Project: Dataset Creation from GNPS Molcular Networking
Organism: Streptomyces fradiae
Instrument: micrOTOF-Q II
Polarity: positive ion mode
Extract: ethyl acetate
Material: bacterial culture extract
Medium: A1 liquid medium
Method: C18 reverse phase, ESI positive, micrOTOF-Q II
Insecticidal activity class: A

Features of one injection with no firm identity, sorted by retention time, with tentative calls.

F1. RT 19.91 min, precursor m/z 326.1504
strong (>30%): 280.144 [C17H18N3O+ (CH2O2 lost)] 326.149 [C18H20N3O3+ precursor]
medium (5-30%): 281.146 167.064
weak (<5%): 140.052 185.070 282.154
Call: C18H20N3O3+; most likely C18H19N3O3 as [M+H]+. No structure assigned. This scan alone may not settle the call. Confidence 0.90.
Candidates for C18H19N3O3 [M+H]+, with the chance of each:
- CCC(C)C(NC(=O)c1cc2c(cn1)[nH]c1ccccc12)C(=O)O, p=10%
- CCC(C)C(NC(=O)c1nccc2c1[nH]c1ccccc12)C(=O)O (in silico), p=9%
- CC(C)CC(NC(=O)c1cc2c(cn1)[nH]c1ccccc12)C(=O)O, p=4%
- none of these, p=77%

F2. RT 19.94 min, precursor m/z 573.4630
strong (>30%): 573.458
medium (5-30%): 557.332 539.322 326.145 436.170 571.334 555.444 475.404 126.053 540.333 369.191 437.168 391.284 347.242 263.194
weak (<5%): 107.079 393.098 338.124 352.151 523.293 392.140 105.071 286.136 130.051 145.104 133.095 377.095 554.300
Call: Low-mass fragments fit 133.095 C5H13N2O2+, 107.079 C3H11N2O2+.

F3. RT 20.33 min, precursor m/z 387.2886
strong (>30%): 369.276 [C25H37O2+ (H2O lost)]
medium (5-30%): 370.284 337.249 [C24H33O+ (CH6O2 lost)] 105.072 338.250 95.082 371.276
weak (<5%): 119.085 [C9H11+] 319.243 [C24H31+ (CH8O3 lost)] 145.097 320.245 335.231 351.212 115.074 91.055 275.211 263.161
Call: [M+H-2H2O]+ of C25H42O5; a weak lead is Cholic Acid, Methyl Ester, COC(=O)CCC(C)C1CCC2C3C(O)CC4CC(O)CCC4(C)C3CC(O)C12C or something close to it. Confidence 0.60.
Candidates, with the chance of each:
- Cholic Acid, Methyl Ester, COC(=O)CCC(C)C1CCC2C3C(O)CC4CC(O)CCC4(C)C3CC(O)C12C as [M+H-2H2O]+, p=23%
- COC(=O)CCC(C)C1CCC2C3C(O)CC4CC=CCC4(C)C3CC(O)C12C as [M+H-H2O]+, p=6%
- none of these, p=71%

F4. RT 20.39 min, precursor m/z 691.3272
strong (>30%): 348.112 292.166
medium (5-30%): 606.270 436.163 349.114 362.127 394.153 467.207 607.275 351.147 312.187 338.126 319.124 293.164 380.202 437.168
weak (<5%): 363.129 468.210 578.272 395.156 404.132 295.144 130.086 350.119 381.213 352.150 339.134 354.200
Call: No annotation.

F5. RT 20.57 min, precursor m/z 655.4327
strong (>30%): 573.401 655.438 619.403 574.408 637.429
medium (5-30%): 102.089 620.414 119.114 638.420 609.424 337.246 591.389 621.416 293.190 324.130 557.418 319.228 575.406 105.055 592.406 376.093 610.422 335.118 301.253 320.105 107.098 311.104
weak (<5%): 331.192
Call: Mass differences fit 2 H2O to 619.403, CH2O2 to 609.424. Formula candidates: C38H59N2O7+, score 0.18.

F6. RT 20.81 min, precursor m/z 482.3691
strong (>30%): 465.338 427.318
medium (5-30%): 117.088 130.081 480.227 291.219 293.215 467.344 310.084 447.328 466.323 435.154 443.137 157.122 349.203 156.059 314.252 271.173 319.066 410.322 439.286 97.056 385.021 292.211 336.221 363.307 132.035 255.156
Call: Mass differences fit NH3 to 465.338, H2O + NH3 to 447.328. Formula candidates: C28H52NO3S+, score 0.11.

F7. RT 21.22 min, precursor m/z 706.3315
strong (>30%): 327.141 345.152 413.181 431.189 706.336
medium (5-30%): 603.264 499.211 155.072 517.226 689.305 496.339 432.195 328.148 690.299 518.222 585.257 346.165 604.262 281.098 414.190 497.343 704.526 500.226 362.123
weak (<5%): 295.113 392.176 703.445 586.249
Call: Mass differences fit NH3 to 689.305. Formula candidates: C32H52NO16+, score 0.17; C38H48N3O10+, score 0.10.

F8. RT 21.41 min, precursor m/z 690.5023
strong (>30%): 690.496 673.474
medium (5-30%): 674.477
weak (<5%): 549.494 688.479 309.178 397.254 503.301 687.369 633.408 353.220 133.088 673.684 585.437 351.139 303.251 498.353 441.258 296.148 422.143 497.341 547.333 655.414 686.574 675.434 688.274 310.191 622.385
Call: Mass differences fit NH3 to 673.474. Formula candidates: C39H68N3O7+, score 0.31.

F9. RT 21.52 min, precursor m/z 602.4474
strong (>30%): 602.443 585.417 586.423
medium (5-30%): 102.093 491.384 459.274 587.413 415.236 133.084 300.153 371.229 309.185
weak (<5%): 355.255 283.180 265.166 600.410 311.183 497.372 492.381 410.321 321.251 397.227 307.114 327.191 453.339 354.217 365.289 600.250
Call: Mass differences fit NH3 to 585.417. Formula candidates: C35H60N3O5+, score 0.16.

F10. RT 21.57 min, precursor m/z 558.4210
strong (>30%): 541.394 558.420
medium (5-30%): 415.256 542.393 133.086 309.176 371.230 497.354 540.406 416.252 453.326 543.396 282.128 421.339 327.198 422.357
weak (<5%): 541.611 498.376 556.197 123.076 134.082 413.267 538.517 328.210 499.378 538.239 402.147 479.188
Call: Mass differences fit NH3 to 541.394. Formula candidates: C33H56N3O4+, score 0.16.

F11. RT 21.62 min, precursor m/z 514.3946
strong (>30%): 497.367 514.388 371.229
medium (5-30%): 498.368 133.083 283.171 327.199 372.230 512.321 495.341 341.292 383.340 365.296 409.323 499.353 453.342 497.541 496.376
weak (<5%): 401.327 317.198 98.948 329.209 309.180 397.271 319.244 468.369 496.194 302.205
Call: Mass differences fit NH3 to 497.367. Formula candidates: C31H52N3O3+, score 0.22.

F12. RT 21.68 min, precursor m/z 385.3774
strong (>30%): 324.324 [C21H42NO+ (C2H7NO lost)]
medium (5-30%): 325.330 385.374 [C23H49N2O2+ precursor]
weak (<5%): 326.326 297.277
Call: C23H49N2O2+; most likely C23H48N2O2 as [M+H]+. No structure assigned. Confidence 0.72.
Candidates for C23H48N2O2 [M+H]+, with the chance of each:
- N,N-dimethyl-3-(octadecanoylamino)propan-1-amine oxide, CCCCCCCCCCCCCCCCCC(=O)NCCC[N+](C)(C)[O-], p=49%
- none of these, p=51%

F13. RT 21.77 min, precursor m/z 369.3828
strong (>30%): 369.383 [C23H49N2O+ precursor] 324.325 [C21H42NO+ (C2H7N lost)]
medium (5-30%): 325.326
Call: [M+H]+ of C23H48N2O; probably Stearamidopropyl dimethylamine, CCCCCCCCCCCCCCCCCC(=O)NCCCN(C)C or a near isomer. Confidence 0.80.
Candidates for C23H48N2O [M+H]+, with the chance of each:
- Stearamidopropyl dimethylamine, CCCCCCCCCCCCCCCCCC(=O)NCCCN(C)C, p=80%
- none of these, p=20%

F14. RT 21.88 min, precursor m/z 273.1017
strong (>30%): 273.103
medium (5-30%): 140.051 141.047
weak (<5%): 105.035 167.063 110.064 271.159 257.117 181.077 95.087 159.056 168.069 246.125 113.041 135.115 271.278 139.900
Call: Low-mass fragments fit 95.087 C7H11+. Formula candidates: C10H17N4O3S+, score 0.09.

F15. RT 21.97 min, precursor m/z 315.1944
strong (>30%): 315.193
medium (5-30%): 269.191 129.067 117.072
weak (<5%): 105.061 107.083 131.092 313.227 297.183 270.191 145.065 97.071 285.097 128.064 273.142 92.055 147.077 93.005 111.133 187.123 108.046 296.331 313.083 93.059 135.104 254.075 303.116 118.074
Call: Ion formula probably C20H27O3+.

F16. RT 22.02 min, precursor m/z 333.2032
strong (>30%): 333.201 [C20H29O4+ precursor] 315.195 [C20H27O3+ (H2O lost)]
medium (5-30%): 316.209 289.213 [C19H29O2+ (CO2 lost)] 317.184 91.049
weak (<5%): 299.213 105.070 [C8H9+] 134.108 109.098 95.081 131.074 271.230 304.176 115.055 [C9H7+] 279.175 [C20H23O+ (3 H2O lost)] 100.035 318.232 98.068 129.116 269.197 257.064 93.067 101.998 262.222 99.077 107.066 262.813
Call: Ion formula probably C20H29O4+. This ion alone may not settle the call. Confidence 0.58.

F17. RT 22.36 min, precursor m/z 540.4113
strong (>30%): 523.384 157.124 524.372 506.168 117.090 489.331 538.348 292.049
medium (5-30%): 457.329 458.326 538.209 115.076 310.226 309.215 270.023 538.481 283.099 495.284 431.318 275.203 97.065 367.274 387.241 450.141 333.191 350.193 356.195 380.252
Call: Mass differences fit NH3 to 523.384.

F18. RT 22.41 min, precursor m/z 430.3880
strong (>30%): 311.292 [C20H39O2+] 430.388 [C25H52NO4+ precursor]
medium (5-30%): 312.294
weak (<5%): 313.303
Call: [M]+ of C25H52NO4; a weak lead is bis(2-hydroxyethyl)-methyl-(2-octadecanoyloxyethyl)azanium, CCCCCCCCCCCCCCCCCC(=O)OCC[N+](C)(CCO)CCO or something close to it. Confidence 0.62.
Candidates, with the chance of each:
- bis(2-hydroxyethyl)-methyl-(2-octadecanoyloxyethyl)azanium, CCCCCCCCCCCCCCCCCC(=O)OCC[N+](C)(CCO)CCO as [M]+, p=62%
- 2-(2-prop-2-enoxyethoxy)ethyl octadecanoate, C=CCOCCOCCOC(=O)CCCCCCCCCCCCCCCCC as [M+NH4]+, p=4%
- 2-[2-[2-(methylamino)ethoxy]ethoxy]ethyl octadecanoate, CCCCCCCCCCCCCCCCCC(=O)OCCOCCOCCNC as [M+H]+, p=3%
- none of these, p=31%

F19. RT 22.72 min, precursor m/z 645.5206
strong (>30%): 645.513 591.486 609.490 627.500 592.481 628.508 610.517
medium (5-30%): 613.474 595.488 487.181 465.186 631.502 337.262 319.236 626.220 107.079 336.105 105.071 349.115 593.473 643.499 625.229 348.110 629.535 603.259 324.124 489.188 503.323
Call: Mass differences fit 3 H2O to 591.486. Low-mass fragments fit 107.079 C3H11N2O2+.
